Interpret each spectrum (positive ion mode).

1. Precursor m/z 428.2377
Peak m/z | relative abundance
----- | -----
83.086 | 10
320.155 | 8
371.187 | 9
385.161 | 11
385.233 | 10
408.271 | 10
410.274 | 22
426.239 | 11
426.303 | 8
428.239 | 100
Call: Precursor loses HNCO to 385.233. Eluted at 8.7 min.

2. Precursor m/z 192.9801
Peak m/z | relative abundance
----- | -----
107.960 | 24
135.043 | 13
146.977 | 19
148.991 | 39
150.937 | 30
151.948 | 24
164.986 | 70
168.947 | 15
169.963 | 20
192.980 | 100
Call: Likely inorganic or metal-containing ion. Eluted at 8.6 min.

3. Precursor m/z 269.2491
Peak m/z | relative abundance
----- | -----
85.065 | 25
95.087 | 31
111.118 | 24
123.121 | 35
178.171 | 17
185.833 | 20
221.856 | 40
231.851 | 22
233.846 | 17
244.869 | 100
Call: Not annotated. Eluted at 8.8 min.

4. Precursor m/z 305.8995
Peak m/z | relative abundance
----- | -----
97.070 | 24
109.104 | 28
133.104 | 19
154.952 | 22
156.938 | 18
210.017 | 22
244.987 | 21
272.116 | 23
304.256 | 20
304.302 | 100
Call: Unassigned. Eluted at 8.4 min.

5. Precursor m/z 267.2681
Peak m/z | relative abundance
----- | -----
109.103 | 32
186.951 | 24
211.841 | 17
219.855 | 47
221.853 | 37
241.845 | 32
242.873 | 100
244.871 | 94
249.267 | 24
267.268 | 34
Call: Tentative composition C18H35O+. Some main peaks are unassigned, so the spectrum may be mixed. Eluted at 9.9 min.

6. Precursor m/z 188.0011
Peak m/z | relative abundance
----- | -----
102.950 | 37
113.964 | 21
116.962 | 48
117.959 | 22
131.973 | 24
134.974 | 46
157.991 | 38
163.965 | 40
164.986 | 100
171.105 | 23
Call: Likely inorganic or metal-containing ion. Eluted at 8.6 min.

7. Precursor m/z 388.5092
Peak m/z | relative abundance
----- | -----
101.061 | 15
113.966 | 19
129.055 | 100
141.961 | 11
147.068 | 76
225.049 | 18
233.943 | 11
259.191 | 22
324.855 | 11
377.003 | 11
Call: Not annotated. Eluted at 8.8 min.

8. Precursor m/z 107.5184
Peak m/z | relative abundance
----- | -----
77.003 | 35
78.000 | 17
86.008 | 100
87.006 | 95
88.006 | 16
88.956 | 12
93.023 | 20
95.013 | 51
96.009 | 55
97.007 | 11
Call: No annotation. Eluted at 9.1 min.

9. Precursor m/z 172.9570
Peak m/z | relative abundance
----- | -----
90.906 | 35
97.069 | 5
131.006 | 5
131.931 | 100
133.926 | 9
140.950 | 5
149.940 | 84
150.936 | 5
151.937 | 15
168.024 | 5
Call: Likely inorganic or metal-containing ion. Eluted at 8.8 min.

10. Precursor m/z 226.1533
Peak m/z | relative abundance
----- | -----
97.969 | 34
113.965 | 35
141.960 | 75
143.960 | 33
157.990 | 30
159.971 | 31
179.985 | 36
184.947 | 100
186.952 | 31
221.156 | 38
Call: Unknown. Eluted at 9.9 min.

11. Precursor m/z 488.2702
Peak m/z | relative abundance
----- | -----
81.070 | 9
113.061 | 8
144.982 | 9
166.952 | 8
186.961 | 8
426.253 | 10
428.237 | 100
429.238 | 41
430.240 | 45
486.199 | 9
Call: Unassigned. Eluted at 8.8 min.

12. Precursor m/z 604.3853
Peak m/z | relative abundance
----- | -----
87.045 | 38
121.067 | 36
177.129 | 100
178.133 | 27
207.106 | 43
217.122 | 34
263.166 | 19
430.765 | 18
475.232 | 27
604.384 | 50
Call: Unassigned. Eluted at 9.2 min.

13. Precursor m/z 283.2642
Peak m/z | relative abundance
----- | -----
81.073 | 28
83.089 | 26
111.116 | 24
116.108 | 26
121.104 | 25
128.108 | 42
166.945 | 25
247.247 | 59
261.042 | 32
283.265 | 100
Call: Tentative composition C18H35O2+. Some main peaks are unassigned, so the spectrum may be mixed. Eluted at 9.8 min.

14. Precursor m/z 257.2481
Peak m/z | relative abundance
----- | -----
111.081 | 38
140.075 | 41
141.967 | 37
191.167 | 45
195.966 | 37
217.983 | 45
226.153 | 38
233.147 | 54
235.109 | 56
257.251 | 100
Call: Tentative composition C16H33O2+. Some main peaks are unassigned, so the spectrum may be mixed. Eluted at 9.6 min.

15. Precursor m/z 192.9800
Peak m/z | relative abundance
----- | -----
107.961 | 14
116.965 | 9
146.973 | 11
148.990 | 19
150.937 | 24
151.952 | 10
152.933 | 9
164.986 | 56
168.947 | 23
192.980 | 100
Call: Likely inorganic or metal-containing ion. Eluted at 9.1 min.

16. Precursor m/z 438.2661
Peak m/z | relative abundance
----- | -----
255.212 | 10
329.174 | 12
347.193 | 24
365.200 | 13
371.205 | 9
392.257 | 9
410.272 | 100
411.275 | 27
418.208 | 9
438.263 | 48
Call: Ranked ion formulas (unconfirmed): C27H36NO4+ (43% of fragment height). Eluted at 9.9 min.

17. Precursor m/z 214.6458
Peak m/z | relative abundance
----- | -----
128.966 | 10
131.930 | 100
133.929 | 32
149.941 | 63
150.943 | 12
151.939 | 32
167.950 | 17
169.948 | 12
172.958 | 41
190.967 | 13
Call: Likely inorganic or metal-containing ion. Eluted at 8.8 min.

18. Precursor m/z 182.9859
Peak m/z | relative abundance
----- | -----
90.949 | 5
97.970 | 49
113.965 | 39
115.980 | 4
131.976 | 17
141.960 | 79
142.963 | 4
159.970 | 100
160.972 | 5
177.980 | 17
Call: Likely inorganic or metal-containing ion. Eluted at 8.6 min.

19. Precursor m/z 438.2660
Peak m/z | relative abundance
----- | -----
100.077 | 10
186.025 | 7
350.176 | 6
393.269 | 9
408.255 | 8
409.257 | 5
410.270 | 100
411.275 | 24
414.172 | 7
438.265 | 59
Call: Ranked ion formulas (unconfirmed): C27H36NO4+ (37% of fragment height). Eluted at 8.7 min.

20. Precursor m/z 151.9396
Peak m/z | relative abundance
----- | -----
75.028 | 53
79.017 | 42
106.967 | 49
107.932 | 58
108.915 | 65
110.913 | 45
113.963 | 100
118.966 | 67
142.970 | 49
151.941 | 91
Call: Likely inorganic or metal-containing ion. Eluted at 9.9 min.

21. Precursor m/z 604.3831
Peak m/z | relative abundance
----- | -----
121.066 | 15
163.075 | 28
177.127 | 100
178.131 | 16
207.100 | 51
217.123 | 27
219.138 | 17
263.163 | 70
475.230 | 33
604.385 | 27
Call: The ion is C34H54NO8+. This scan alone may not settle the call. Eluted at 8.4 min.

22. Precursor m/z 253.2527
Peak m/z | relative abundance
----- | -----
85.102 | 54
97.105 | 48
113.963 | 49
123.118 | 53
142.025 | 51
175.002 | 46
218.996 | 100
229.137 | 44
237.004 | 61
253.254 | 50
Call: Tentative composition C17H33O+. Some main peaks are unassigned, so the spectrum may be mixed. Eluted at 9.8 min.

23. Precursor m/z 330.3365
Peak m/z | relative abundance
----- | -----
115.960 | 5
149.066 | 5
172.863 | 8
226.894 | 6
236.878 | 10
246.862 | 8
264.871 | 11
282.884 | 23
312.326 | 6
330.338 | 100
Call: Tentative composition C20H44NO2+. Eluted at 8.5 min.

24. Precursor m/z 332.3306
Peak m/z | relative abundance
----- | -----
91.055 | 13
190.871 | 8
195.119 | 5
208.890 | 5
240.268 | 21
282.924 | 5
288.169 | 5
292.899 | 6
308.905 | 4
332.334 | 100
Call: The ion is C23H42N+. Eluted at 9.2 min.

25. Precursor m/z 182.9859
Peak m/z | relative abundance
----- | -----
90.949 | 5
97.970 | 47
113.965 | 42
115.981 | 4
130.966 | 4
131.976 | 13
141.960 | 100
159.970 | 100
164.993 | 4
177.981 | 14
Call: Likely inorganic or metal-containing ion. Eluted at 9.2 min.

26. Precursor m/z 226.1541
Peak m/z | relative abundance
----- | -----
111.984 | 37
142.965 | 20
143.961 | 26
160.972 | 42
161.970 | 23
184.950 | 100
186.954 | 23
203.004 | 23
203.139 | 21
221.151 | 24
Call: Unassigned. Eluted at 8.7 min.

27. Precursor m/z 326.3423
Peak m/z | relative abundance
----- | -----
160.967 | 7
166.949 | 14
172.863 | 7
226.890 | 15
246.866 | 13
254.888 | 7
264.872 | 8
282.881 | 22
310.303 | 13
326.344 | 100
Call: No annotation. Eluted at 9.0 min.

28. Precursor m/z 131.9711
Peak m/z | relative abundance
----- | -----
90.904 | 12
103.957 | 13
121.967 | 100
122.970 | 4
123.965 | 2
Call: Likely inorganic or metal-containing ion. Eluted at 9.4 min.

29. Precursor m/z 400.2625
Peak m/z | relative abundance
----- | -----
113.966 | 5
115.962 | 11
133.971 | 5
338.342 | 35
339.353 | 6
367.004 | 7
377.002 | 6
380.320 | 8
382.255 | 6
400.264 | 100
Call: Precursor loses H2O to 382.255. Eluted at 8.7 min.

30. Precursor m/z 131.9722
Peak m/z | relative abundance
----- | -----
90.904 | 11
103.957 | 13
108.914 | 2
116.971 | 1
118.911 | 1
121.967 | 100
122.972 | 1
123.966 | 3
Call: Likely inorganic or metal-containing ion. Eluted at 8.9 min.

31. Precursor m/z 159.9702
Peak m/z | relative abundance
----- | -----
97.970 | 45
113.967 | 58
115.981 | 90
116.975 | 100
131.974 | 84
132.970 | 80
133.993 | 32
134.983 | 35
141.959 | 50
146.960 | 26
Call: Tentative composition C4H2NO4S+. The call may need more than this one scan. Some main peaks are unassigned, so the spectrum may be mixed. Eluted at 9.4 min.

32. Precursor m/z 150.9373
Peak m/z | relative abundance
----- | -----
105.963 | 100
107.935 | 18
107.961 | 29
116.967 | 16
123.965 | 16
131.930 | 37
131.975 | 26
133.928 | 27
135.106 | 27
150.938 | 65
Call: Likely inorganic or metal-containing ion. Eluted at 9.0 min.

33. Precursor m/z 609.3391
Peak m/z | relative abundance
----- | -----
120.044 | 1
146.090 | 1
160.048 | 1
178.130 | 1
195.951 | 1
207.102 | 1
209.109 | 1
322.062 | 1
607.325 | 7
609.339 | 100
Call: No confident match or formula. Eluted at 8.5 min.

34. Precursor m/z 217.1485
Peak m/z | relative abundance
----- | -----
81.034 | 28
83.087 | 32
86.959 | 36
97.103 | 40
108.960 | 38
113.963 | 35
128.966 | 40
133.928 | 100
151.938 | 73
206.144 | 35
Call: No annotation. Eluted at 8.7 min.

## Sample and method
Mass spectrometer: maXis 4G
Sample: run type: blank
Project: GF vs SPF murine portal peripheral blood
MassIVE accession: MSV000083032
